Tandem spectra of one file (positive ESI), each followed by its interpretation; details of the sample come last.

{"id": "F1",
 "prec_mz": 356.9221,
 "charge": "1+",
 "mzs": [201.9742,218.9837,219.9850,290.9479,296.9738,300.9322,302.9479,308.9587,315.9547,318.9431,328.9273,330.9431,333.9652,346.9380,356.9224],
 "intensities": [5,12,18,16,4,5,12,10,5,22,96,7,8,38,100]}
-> Likely inorganic or metal-containing ion. Observed at 34 s.

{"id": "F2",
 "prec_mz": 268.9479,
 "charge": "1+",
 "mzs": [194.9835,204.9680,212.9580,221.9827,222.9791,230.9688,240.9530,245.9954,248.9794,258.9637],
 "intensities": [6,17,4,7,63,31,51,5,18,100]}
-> Likely inorganic or metal-containing ion. Observed at 34 s.

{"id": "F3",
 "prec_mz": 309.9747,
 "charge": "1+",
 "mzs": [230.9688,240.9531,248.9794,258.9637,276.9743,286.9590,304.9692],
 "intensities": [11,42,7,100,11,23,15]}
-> Likely inorganic or metal-containing ion. Observed at 35 s.

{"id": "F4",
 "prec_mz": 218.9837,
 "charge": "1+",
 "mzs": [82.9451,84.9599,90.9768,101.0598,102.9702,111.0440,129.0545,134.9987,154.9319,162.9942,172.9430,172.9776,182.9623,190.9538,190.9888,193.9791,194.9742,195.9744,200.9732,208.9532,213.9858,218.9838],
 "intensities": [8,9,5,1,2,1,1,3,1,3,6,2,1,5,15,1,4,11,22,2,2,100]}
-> Likely inorganic or metal-containing ion. Observed at 36 s.

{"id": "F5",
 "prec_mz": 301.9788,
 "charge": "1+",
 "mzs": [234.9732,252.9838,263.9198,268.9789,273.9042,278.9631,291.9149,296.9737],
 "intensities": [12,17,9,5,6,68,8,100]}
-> Likely inorganic or metal-containing ion. Observed at 34 s.

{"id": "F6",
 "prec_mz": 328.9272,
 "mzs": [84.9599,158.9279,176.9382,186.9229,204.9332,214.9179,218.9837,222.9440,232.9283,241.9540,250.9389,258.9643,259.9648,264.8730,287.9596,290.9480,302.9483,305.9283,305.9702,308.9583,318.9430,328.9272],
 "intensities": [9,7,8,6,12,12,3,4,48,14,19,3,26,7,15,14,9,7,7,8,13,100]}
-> Likely inorganic or metal-containing ion. Observed at 35 s.

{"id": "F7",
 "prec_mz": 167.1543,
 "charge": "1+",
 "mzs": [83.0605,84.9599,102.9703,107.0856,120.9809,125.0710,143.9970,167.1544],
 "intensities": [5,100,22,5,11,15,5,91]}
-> Best ion formula, uncertain: C10H19N2+. This spectrum alone may not be enough to confirm it. Some main peaks are unassigned, so the spectrum may be mixed. Observed at 31 s.

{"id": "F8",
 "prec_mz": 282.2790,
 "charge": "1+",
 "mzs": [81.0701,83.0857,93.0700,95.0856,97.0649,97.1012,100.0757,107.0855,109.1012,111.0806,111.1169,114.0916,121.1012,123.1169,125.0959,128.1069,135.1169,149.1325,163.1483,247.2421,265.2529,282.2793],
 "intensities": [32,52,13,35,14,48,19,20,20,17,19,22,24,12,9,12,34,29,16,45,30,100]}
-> A weak lead: FA 18:1 amide, C18H35NO, [M+H]+. Observed at 21 s.
Fragment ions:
81.0701: C6H9+
83.0857: C6H11+
93.0700: C7H9+
95.0856: C7H11+
97.0649: C6H9O+
97.1012: C7H13+
100.0757: C5H10NO+
107.0855: C8H11+
109.1012: C8H13+
111.0806: C7H11O+
111.1169: C8H15+
114.0916: C6H12NO+
121.1012: C9H13+
123.1169: C9H15+
125.0959: C8H13O+
128.1069: C7H14NO+
135.1169: C10H15+
149.1325: C11H17+
247.2421: C18H31+
265.2529: C18H33O+
282.2793: precursor

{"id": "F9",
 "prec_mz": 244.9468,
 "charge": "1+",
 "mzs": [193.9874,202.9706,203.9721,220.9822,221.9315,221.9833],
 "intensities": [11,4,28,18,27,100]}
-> Likely inorganic or metal-containing ion. Observed at 33 s.

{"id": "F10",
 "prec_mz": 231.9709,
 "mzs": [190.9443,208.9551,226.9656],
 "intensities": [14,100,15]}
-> Likely inorganic or metal-containing ion. Observed at 33 s.

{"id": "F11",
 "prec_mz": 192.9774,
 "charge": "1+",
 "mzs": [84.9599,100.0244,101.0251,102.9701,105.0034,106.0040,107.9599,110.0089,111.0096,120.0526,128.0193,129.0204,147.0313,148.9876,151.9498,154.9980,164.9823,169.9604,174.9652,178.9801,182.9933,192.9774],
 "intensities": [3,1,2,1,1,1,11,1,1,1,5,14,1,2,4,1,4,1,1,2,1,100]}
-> Probably not a sample metabolite as such: calcium adduct ion, CaC3H4N3O3Na+. This scan alone may not settle the call. Observed at 34 s.

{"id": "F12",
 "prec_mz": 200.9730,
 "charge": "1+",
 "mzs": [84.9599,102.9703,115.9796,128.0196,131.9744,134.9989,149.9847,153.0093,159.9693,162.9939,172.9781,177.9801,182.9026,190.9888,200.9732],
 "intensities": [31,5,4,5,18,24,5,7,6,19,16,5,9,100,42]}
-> Probably not a sample metabolite as such: calcium adduct ion, CaC8H3NO3+. Observed at 36 s.

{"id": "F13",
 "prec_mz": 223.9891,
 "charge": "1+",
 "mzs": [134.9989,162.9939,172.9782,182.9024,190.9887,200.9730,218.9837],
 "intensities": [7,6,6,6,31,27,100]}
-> Likely metal adduct ion. Observed at 35 s.

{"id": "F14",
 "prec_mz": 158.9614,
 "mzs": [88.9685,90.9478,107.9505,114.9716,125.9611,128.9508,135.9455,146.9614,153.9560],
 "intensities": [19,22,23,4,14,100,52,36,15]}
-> Likely inorganic or metal-containing ion. Observed at 31 s.

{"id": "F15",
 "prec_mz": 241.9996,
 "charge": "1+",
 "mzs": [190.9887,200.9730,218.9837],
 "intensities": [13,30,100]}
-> Likely inorganic or metal-containing ion. Observed at 35 s.

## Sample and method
Source given for the study: environmental samples
MS platform: Q Exactive
Study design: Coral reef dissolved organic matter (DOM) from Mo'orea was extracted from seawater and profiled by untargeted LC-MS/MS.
Method: Q Exactive LC-MS/MS, PPL extract
Material: seawater DOM (PPL extract)
Setting: coral reef, Mo'orea
Data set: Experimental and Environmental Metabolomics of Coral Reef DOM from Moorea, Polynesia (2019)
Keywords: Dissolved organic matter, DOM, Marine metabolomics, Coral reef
